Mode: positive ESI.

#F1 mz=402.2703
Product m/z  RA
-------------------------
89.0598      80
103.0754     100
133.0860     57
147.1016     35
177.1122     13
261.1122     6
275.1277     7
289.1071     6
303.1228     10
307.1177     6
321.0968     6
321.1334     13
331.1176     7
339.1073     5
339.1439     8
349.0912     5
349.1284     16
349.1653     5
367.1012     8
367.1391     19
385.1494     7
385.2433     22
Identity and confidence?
Tentatively COCCOCCOCCOCCOCCOCCOCCOCCO or a related isomer (C17H36O9, [M+NH4]+). (p = 0.52). It comes off at 4.1 min.
Structure candidates for C17H36O9 [M+NH4]+, most likely first: 0.35 COCCOCCOCCOCCOCCOCCOCCOCCO | 0.65 something else
Peak formulas, by exact mass: 89.0598 C4H9O2+ | 103.0754 C5H11O2+ | 133.0860 C6H13O3+ | 147.1016 C7H15O3+ | 177.1122 C8H17O4+ | 385.2433 C17H37O9+ loss of NH3

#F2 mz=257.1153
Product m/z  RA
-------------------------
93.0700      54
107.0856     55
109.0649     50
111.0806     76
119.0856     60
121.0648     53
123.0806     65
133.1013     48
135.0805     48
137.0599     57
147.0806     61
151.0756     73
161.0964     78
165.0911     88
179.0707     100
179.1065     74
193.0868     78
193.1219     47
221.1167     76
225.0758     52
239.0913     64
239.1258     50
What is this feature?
Best ion formula, uncertain: C10H22ClO5+. A better scan would help confirm this. It comes off at 4.1 min.

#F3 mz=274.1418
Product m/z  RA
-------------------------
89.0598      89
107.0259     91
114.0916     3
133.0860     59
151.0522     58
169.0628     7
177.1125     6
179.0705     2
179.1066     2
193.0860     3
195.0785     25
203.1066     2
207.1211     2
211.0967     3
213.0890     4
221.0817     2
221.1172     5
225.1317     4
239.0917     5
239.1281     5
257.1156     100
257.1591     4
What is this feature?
[M+NH4]+ of C10H21ClO5, probably 2-[2-[2-[2-(2-chloroethoxy)ethoxy]ethoxy]ethoxy]ethanol, OCCOCCOCCOCCOCCCl. (p = 0.72). It comes off at 4.0 min.
Structure candidates for C10H21ClO5 [M+NH4]+, most likely first: 0.72 2-[2-[2-[2-(2-chloroethoxy)ethoxy]ethoxy]ethoxy]ethanol, OCCOCCOCCOCCOCCCl | 0.28 something else
Peak formulas, by exact mass: 89.0598 C4H9O2+ from *CCOCCO | 107.0259 C4H8ClO+ from *CCOCCCl | 133.0860 C6H13O3+ from *CCOCCOCCO | 169.0628 C6H14ClO3+ from *OCCOCCOCCCl | 177.1125 C8H17O4+ from *CCOCCOCCOCCO | 195.0785 C8H16ClO3+ from *CCOCCOCCOCCCl | 213.0890 C8H18ClO4+ from *OCCOCCOCCOCCCl | 257.1156 C10H22ClO5+ loss of NH3

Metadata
Source given for the study: Ocean Environmental Samples
Instrument: Q Exactive
Study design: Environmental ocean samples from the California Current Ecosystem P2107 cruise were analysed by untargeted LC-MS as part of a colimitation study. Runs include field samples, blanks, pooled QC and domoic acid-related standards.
Method: Q Exactive
Dataset: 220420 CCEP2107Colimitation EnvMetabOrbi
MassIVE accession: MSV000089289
